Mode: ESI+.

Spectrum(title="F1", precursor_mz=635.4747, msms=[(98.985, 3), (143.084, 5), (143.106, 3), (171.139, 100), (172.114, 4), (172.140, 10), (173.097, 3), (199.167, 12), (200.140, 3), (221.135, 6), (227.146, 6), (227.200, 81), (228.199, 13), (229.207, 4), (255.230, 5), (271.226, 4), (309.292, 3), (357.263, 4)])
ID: Tentatively CCCCCCCCCCCC(=O)OCCOCCOCCOCCOCCOCCOCCOC(=O)CCCCCCC or a related isomer (C34H66O10, [M+H]+). Retention 8.3 min.
Assigned peaks: 143.084: C11H11+; 171.139: C10H19O2+; 199.167: C12H23O2+; 227.200: C14H27O2+; 255.230: C16H31O2+
Chance of each structure for C34H66O10 [M+H]+: CCCCCCCCCCCC(=O)OCCOCCOCCOCCOCCOCCOCCOC(=O)CCCCCCC 0.65; something else 0.35

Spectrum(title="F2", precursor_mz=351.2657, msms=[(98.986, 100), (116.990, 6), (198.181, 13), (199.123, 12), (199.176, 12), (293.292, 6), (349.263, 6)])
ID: Composition C18H40O4P+; not identified further. A better scan would help confirm this. Some main peaks are unassigned, so the spectrum may be mixed. Retention 8.3 min.

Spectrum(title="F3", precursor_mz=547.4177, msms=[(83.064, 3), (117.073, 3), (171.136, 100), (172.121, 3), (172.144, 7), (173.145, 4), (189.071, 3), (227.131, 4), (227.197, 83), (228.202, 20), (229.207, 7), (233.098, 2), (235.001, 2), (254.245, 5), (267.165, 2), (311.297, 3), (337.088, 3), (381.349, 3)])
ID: Ion formula probably C30H59O8+. This ion alone may not settle the call. Some main peaks are unassigned, so the spectrum may be mixed. Retention 8.4 min.

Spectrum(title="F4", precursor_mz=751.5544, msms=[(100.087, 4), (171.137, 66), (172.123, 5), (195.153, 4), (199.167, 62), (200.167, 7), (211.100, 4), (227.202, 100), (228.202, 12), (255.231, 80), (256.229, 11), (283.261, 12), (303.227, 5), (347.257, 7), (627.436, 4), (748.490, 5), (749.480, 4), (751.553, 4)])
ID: Ion formula probably C40H79O12+. Retention 8.6 min.
Assigned peaks: 171.137: C10H19O2+; 199.167: C12H23O2+; 227.202: C14H27O2+; 255.231: C16H31O2+; 283.261: C18H35O2+; 347.257: C22H35O3+; 751.553: C40H79O12+ (precursor)
Chance of each structure for C40H78O12 [M+H]+: CCCCCCCCCCCCCC(=O)OCCOCCOCCOCCOCCOCCOCCOCCOCCOC(=O)CCCCCCC (in silico) 0.23; something else 0.77

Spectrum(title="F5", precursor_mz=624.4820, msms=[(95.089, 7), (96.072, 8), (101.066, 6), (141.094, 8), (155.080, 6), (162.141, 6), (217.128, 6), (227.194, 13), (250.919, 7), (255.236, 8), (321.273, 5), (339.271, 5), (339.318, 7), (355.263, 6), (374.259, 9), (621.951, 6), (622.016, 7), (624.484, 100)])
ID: Ion formula probably C34H67NNaO7+. This ion alone may not settle the call. Retention 8.7 min.

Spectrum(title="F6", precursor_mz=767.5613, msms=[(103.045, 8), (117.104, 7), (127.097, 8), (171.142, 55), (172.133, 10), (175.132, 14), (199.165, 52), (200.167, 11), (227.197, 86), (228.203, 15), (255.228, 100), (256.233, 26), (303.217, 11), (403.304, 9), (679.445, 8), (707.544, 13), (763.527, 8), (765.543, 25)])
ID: Losses from the precursor: C2H4O2 to 707.544. Small ions: 117.104 C5H13N2O+. No formula scored well. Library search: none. Retention 8.7 min.

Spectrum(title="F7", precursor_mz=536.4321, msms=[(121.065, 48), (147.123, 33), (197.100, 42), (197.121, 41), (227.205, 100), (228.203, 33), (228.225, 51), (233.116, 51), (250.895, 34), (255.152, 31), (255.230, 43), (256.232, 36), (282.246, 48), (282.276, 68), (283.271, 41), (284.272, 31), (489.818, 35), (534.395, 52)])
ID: Ion formula probably C30H59NNaO5+. This ion alone may not settle the call. Some main peaks are unassigned, so the spectrum may be mixed. Retention 8.7 min.

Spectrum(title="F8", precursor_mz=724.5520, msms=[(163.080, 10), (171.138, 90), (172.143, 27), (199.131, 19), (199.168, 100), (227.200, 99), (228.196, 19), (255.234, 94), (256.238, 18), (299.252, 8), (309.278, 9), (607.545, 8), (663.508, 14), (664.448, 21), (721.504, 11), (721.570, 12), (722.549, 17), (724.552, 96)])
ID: C38H78NO11+; most likely C38H74O11 as [M+NH4]+. No structure assigned. A better scan would help confirm this. Retention 8.7 min.
Assigned peaks: 171.138: C10H19O2+; 199.168: C12H23O2+; 227.200: C14H27O2+; 228.196: C13H26NO2+; 255.234: C16H31O2+; 309.278: C20H37O2+; 663.508: C36H71O10+ (loss of C2H7NO)
Chance of each structure for C38H74O11 [M+NH4]+: CCCCCCCCCCCC(=O)OCCOCCOCCOCCOCCOCCOCCOCCOC(=O)CCCCCCCCC 0.39; CCCCCCCCCCCCCC(=O)OCCOCCOCCOCCOCCOCCOCCOCCOC(=O)CCCCCCC (in silico) 0.05; something else 0.56

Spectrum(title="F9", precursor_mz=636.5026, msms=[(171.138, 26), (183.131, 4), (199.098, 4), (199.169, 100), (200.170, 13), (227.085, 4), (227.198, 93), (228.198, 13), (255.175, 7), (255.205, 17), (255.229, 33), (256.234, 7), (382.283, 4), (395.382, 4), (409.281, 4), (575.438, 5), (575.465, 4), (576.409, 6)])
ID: Tentatively CCCCCCCCCCCC(=O)OCCOCCOCCOCCOCCOCCOC(=O)CCCCCCCCC or a related isomer (C34H66O9, [M+NH4]+). Retention 8.8 min.
Assigned peaks: 171.138: C10H19O2+; 199.098: C10H15O4+; 199.169: C12H23O2+; 227.198: C14H27O2+; 228.198: C13H26NO2+; 255.175: C18H23O+; 382.283: C18H40NO7+; 409.281: C20H41O8+
Chance of each structure for C34H66O9 [M+NH4]+: CCCCCCCCCCCC(=O)OCCOCCOCCOCCOCCOCCOC(=O)CCCCCCCCC 0.69; something else 0.31

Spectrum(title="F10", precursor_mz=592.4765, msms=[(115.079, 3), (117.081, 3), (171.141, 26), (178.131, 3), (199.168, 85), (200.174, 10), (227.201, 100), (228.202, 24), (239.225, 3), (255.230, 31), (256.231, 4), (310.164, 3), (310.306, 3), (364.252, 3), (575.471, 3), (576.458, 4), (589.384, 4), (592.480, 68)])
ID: C32H66NO8+; most likely C32H62O8 as [M+NH4]+. No structure assigned. A better scan would help confirm this. Retention 8.8 min.
Assigned peaks: 199.168: C12H23O2+; 227.201: C14H27O2+; 255.230: C16H31O2+; 592.480: C32H66NO8+ (precursor)
Chance of each structure for C32H62O8 [M+NH4]+: CCCCCCCCCCCCCC(=O)OCCOCCOCCOCCOCCOC(=O)CCCCCCC (in silico) 0.16; CCCCCCCCCCCC(=O)OCCOCCOCCOCCOCCOC(=O)CCCCCCCCC 0.03; something else 0.81

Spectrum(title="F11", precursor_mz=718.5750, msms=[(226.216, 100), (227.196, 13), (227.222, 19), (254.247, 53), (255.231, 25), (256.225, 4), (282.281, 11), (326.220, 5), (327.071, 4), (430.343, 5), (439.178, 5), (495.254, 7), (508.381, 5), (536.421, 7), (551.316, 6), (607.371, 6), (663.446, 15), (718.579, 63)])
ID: Ranked ion formulas (unconfirmed): C40H81NO7P+ (69% of fragment height). Top candidate: [M+H]+ of C40H80NO7P. Assuming C40H81NO7P+: fragments: 508.381 C26H55NO6P+, 430.343 C24H49NO3P+, 282.281 C18H36NO+, 256.225 C15H30NO2+, 255.231 C16H31O2+, 254.247 C16H32NO+, 226.216 C14H28NO+. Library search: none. Retention 8.9 min.

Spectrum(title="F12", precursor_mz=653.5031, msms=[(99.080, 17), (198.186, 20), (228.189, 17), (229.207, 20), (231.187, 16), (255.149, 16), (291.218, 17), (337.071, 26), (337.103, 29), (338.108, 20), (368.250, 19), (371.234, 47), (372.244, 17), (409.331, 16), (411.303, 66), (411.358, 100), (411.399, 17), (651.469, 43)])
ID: No formula scored well. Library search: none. Retention 9.1 min.

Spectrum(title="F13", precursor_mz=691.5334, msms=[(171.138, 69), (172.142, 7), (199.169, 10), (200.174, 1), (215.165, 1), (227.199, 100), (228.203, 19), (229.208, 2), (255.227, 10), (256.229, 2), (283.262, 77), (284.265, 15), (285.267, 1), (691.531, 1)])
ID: Ion formula probably C38H75O10+. Retention 9.1 min.
Assigned peaks: 171.138: C10H19O2+; 199.169: C12H23O2+; 227.199: C14H27O2+; 283.262: C18H35O2+; 691.531: C38H75O10+ (precursor)

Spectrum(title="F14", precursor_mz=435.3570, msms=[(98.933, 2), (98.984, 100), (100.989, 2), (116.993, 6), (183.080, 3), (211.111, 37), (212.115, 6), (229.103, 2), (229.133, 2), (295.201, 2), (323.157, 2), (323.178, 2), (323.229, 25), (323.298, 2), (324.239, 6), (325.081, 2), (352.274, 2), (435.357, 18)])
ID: [M+H]+ of C24H51O4P; best candidate, uncertain: Tris(2-ethylhexyl)phosphate, CCCCC(CC)COP(=O)(OCC(CC)CCCC)OCC(CC)CCCC. Class: Organic phosphoric acids and derivatives. Retention 9.1 min.
Assigned peaks: 98.984: H4O4P+; 435.357: C24H52O4P+ (precursor)
Chance of each structure for C24H51O4P [M+H]+: Tris(2-ethylhexyl)phosphate, CCCCC(CC)COP(=O)(OCC(CC)CCCC)OCC(CC)CCCC 0.55; trioctyl phosphate, CCCCCCCCOP(=O)(OCCCCCCCC)OCCCCCCCC 0.08; trioctan-3-yl phosphate, CCCCCC(CC)OP(=O)(OC(CC)CCCCC)OC(CC)CCCCC 0.04; tris(5-methylheptyl) phosphate, CCC(C)CCCCOP(=O)(OCCCCC(C)CC)OCCCCC(C)CC 0.03; something else 0.30

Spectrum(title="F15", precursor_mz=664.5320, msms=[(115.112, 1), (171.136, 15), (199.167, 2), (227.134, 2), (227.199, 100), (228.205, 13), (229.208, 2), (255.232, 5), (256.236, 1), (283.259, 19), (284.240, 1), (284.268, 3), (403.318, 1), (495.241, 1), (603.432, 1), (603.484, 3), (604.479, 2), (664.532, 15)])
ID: Tentatively CCCCCCCCCCCCCCCC(=O)OCCOCCOCCOCCOCCOCCOC(=O)CCCCCCC or a related isomer (C36H70O9, [M+NH4]+). Retention 9.1 min.
Assigned peaks: 171.136: C10H19O2+; 227.199: C14H27O2+; 255.232: C16H31O2+; 664.532: C36H74NO9+ (precursor)
Chance of each structure for C36H70O9 [M+NH4]+: CCCCCCCCCCCCCCCC(=O)OCCOCCOCCOCCOCCOCCOC(=O)CCCCCCC 0.29; CCCCCCCCCCCC(=O)OCCOCCOCCOCCOCCOCCOC(=O)CCCCCCCCCCC 0.28; CCCCCCCCCCCCCC(=O)OCCOCCOCCOCCOCCOCCOC(=O)CCCCCCCCC (in silico) 0.04; something else 0.39

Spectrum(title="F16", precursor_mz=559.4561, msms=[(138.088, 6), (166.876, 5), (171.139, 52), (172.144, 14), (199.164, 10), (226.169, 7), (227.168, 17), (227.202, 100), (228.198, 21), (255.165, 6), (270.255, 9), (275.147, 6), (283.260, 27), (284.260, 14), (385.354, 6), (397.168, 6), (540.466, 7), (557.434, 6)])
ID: Ion formula probably C32H63O7+. This ion alone may not settle the call. Retention 9.2 min.
Assigned peaks: 171.139: C10H19O2+; 227.202: C14H27O2+; 275.147: C13H23O6+

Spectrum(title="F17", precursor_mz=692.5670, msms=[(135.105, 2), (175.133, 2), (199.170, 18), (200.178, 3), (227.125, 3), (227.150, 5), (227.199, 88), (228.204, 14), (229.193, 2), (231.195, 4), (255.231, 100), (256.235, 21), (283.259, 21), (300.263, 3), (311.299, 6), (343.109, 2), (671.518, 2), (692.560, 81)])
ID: C38H78NO9+; most likely C38H74O9 as [M+NH4]+. No structure assigned. Retention 9.5 min.
Assigned peaks: 199.170: C12H23O2+; 227.199: C14H27O2+; 255.231: C16H31O2+; 692.560: C38H78NO9+ (precursor)
Chance of each structure for C38H74O9 [M+NH4]+: CCCCCCCCCCCCCC(=O)OCCOCCOCCOCCOCCOCCOC(=O)CCCCCCCCCCC (in silico) 0.22; something else 0.78

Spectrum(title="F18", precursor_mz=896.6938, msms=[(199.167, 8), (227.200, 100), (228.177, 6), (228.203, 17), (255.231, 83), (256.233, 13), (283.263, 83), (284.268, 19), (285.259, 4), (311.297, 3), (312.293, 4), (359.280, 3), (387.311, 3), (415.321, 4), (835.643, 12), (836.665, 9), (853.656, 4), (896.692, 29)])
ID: Tentatively CCCCCCCCCCCCCCCC(=O)OCCOCCOCCOCCOCCOCCOCCOCCOCCOCCOC(=O)CCCCCCCCCCC or a related isomer (C48H94O13, [M+NH4]+). Retention 9.8 min.
Assigned peaks: 199.167: C12H23O2+; 227.200: C14H27O2+; 228.177: C16H22N+; 255.231: C16H31O2+; 283.263: C18H35O2+; 285.259: C21H33+; 312.293: C19H38NO2+; 835.643: C46H91O12+ (loss of C2H7NO)
Chance of each structure for C48H94O13 [M+NH4]+: CCCCCCCCCCCCCCCC(=O)OCCOCCOCCOCCOCCOCCOCCOCCOCCOCCOC(=O)CCCCCCCCCCC 0.57; something else 0.43

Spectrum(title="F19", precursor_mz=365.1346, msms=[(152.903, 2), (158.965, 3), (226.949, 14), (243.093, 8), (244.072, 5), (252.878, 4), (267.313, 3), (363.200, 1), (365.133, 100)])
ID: Ion formula probably C20H22NaO5+. This ion alone may not settle the call. Retention 9.9 min.

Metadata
Organism: Homo sapiens
MS platform: maXis
Study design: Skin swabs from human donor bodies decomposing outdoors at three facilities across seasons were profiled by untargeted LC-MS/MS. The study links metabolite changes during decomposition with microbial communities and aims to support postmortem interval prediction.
Sample metadata: treatment: decomposition of donor body outdoors; extract: 80% methanol; method: reverse phase C18, positive ESI, maXis II; clinical group: deceased; material: skin swab
Study: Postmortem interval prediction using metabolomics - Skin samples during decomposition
